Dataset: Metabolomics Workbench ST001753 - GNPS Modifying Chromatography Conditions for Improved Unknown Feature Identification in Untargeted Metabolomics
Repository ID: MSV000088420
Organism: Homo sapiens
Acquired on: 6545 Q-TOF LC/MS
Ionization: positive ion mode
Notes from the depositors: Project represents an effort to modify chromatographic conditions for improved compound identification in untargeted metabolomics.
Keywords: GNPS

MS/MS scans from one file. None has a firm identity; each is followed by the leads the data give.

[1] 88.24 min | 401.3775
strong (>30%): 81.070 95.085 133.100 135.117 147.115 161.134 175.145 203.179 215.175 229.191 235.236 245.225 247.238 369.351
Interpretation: Ion formula probably C28H49O+.

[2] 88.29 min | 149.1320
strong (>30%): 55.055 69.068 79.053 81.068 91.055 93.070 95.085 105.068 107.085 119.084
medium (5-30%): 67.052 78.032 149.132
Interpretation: Composition C11H17+; not identified further.

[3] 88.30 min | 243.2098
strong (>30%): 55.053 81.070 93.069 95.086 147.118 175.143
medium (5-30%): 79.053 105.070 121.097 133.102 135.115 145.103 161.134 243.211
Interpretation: Ion formula probably C18H27+. This scan alone may not settle the call.

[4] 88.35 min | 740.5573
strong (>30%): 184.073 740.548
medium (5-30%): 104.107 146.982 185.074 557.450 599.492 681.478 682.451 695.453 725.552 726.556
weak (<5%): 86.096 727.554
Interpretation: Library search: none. No confident formula. By mass alone: 104.107 C5H14NO+, 86.096 C5H12N+.

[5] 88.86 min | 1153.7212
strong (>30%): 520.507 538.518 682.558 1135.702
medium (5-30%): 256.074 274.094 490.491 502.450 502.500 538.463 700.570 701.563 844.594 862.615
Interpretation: C57H105N2O21+; most likely C57H104N2O21 as [M+H]+. No structure assigned.

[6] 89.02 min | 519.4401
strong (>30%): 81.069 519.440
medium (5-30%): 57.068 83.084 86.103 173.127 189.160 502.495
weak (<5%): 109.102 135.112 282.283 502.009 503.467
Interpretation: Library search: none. No confident formula. By mass alone: 135.112 C5H15N2O2+, 81.069 C6H9+.

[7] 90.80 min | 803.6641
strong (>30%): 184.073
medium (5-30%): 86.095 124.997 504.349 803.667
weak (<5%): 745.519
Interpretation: Ion formula probably C45H92N2O7P+. This scan alone may not settle the call.
Peak assignments: m/z 86.095 C5H12N+ | m/z 184.073 C5H15NO4P+ | m/z 803.667 precursor

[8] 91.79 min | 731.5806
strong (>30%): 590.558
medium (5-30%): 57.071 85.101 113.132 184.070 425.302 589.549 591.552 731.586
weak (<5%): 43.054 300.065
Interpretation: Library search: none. No confident formula. By mass alone: 113.132 C8H17+, 85.101 C6H13+.

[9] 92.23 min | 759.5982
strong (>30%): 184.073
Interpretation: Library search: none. Ranked ion formulas (unconfirmed): C42H84N2O7P+, score 0.43.

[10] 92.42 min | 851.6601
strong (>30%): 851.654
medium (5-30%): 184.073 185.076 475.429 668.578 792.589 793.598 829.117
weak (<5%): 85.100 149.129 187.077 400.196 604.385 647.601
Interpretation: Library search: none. No confident formula. Precursor loses C3H9N to 792.589. By mass alone: 85.100 C6H13+.

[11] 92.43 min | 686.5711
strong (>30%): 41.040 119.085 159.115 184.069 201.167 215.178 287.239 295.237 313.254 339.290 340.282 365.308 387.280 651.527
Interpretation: Composition C43H76NO5+; not identified further.

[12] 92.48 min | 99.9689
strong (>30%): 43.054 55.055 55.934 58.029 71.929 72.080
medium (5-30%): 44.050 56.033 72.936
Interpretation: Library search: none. No confident formula.

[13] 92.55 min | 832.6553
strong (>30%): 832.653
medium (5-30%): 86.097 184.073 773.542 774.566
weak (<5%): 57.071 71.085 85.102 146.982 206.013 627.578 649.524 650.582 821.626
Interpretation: Likely the lipid PC O-42:5 (C50H92NO7P, [M+H-H2O]+).
Peak assignments: m/z 57.071 C4H9+ | m/z 71.085 C5H11+ | m/z 85.102 C6H13+ | m/z 86.097 C5H12N+ | m/z 184.073 C5H15NO4P+ | m/z 650.582 C37H81NO5P+ | m/z 832.653 precursor

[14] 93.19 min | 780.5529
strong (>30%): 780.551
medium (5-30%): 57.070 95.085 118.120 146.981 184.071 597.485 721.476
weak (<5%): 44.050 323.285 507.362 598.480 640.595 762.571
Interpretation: Composition C44H79NO8P+; not identified further.
Peak assignments: m/z 44.050 C2H6N+ | m/z 57.070 C4H9+ | m/z 95.085 C7H11+ | m/z 507.362 C30H52O4P+ | m/z 721.476 C41H70O8P+ | m/z 780.551 precursor

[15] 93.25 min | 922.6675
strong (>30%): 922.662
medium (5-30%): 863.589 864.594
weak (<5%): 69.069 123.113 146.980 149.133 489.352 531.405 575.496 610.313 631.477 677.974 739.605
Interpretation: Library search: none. No confident formula. By mass alone: 69.069 C5H9+.

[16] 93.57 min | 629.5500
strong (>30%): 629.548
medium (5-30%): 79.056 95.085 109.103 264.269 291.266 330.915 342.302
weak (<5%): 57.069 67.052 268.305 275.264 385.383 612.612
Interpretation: Ion formula probably C41H73O4+.

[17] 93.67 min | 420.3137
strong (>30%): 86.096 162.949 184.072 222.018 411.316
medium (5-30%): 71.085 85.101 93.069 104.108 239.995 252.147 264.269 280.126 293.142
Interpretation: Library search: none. No confident formula. By mass alone: 93.069 C7H9+, 86.096 C5H12N+, 85.101 C6H13+, 71.085 C5H11+.

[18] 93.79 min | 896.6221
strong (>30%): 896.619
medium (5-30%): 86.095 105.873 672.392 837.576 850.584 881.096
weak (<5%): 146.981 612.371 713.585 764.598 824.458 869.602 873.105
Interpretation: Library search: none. No confident formula. Precursor loses C2H6O to 850.584.

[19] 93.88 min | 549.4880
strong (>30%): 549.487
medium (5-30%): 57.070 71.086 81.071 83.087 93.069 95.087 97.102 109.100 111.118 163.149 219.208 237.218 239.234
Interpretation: Composition C35H65O4+; not identified further. This scan alone may not settle the call.

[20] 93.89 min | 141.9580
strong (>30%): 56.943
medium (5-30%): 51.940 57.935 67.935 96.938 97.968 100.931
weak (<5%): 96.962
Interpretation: Likely inorganic or metal-containing ion.

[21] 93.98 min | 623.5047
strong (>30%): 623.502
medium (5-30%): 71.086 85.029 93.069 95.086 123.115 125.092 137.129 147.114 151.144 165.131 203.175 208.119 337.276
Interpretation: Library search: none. No confident formula. By mass alone: 95.086 C7H11+, 93.069 C7H9+, 85.029 C4H5O2+, 71.086 C5H11+.

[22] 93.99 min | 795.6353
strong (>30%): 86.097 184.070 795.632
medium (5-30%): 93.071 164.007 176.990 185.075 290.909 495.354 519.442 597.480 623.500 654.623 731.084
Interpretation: Ion formula probably C46H88N2O6P+.

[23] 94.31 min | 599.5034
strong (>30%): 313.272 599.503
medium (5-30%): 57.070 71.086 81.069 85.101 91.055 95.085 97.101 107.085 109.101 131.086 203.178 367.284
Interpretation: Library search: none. Ranked ion formulas (unconfirmed): C39H67O4+, score 0.42. By mass alone: 131.086 C10H11+, 109.101 C8H13+, 107.085 C8H11+, 97.101 C7H13+, 95.085 C7H11+, 91.055 C7H7+, 85.101 C6H13+, 81.069 C6H9+, 71.086 C5H11+, 57.070 C4H9+.

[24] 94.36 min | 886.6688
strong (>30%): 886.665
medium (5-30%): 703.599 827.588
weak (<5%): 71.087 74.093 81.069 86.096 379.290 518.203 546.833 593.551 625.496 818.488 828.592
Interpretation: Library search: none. No confident formula. By mass alone: 86.096 C5H12N+, 81.069 C6H9+.

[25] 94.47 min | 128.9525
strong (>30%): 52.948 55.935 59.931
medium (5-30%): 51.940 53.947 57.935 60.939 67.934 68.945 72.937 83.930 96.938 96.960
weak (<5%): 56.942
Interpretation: Likely inorganic or metal-containing ion.

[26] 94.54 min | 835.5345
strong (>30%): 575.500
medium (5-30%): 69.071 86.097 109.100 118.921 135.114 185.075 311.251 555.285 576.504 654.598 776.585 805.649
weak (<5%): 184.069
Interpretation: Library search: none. No confident formula. By mass alone: 109.100 C8H13+, 86.097 C5H12N+.

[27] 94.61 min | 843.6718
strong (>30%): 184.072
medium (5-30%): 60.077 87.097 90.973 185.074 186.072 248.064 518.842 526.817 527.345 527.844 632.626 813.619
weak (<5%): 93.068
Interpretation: Tentatively the lipid SM 46:6;O2 (C51H93N2O6P, [M+H-H2O]+).
Peak assignments: m/z 184.072 C5H15NO4P+

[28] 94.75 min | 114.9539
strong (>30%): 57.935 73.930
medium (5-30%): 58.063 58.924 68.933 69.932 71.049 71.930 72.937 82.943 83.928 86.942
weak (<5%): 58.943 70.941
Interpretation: Likely inorganic or metal-containing ion.

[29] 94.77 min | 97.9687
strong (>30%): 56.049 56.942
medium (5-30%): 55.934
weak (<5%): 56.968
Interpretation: Likely inorganic or metal-containing ion.
